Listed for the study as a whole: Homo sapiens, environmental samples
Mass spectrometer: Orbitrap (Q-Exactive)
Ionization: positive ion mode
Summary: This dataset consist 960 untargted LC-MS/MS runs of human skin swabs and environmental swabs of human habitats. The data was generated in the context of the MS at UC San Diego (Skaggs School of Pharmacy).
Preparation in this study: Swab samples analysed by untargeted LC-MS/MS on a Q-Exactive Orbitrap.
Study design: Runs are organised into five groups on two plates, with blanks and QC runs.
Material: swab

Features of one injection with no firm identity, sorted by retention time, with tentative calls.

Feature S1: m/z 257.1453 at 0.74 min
[140.068|999 = C5H11NNaO2+,257.142|238,89.060|218 = C4H9O2+,239.148|173,133.086|143 = C6H13O3+,141.072|74,240.157|48,123.118|42,167.072|39,140.145|34]
ID: Tentative composition C10H22N2NaO4+. This scan alone may not settle the call. (p = 0.85)

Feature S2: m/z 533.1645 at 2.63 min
[533.162|999 = precursor,89.060|170 = C4H9O2+,103.076|131 = C5H11O2+,133.087|124,133.103|120,191.143|67 = C13H19O+,147.101|61 = C7H15O3+,272.108|57,137.096|47 = C9H13O+,177.114|41,365.085|39 = C15H18NaO9+,209.154|36 = C13H21O2+,181.049|34 = C9H9O4+,193.158|32 = C13H21O+,87.044|25 = C4H7O2+,517.330|23,109.102|19,149.134|19,281.119|18,137.061|17,291.042|17,85.030|16,135.118|14,267.159|14 = C15H23O4+,191.070|14 = C11H11O3+,134.106|13,109.066|12,190.062|11,447.351|11,192.148|11,135.081|10 = C9H11O+,107.086|10 = C8H11+,211.170|7 = C13H23O2+,123.045|7 = C7H7O2+,468.208|7,221.140|7]
ID: C24H30NaO12+; most likely C24H30O12 as [M+Na]+. No structure assigned. This scan alone may not settle the call. (p = 0.82)

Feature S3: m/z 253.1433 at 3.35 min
[235.136|999,217.122|834 = C14H17O2+ (2 H2O lost),207.138|642 = C13H19O2+ (CH2O2 lost),189.127|617 = C13H17O+ (CH2O2 + H2O lost),253.147|493 = precursor,95.049|418 = C6H7O+,171.116|391 = C13H15+ (CH6O4 lost),81.070|350 = C6H9+,107.086|308 = C8H11+,133.101|307 = C10H13+,93.070|305 = C7H9+,105.071|284,161.132|274 = C12H17+ (C2H4O4 lost),147.117|273 = C11H15+,109.066|262,121.065|240 = C8H9O+,95.086|239 = C7H11+,135.118|236,119.086|235 = C9H11+,155.106|227 = C9H15O2+ (C5H6O2 lost),135.081|225 = C9H11O+,236.136|218,121.103|217,199.112|210 = C14H15O+ (3 H2O lost),127.112|207 = C8H15O+,79.055|205 = C6H7+,157.101|204 = C12H13+ (C2H8O4 lost),111.081|197 = C7H11O+,123.081|194 = C8H11O+,83.050|192 = C5H7O+,139.075|188 = C8H11O2+,97.066|183,149.097|179 = C10H13O+,109.101|174 = C8H13+,85.065|163 = C5H9O+,91.055|160 = C7H7+]
ID: C14H21O4+; most likely C14H20O4 as [M+H]+. No structure assigned. (p = 0.92)
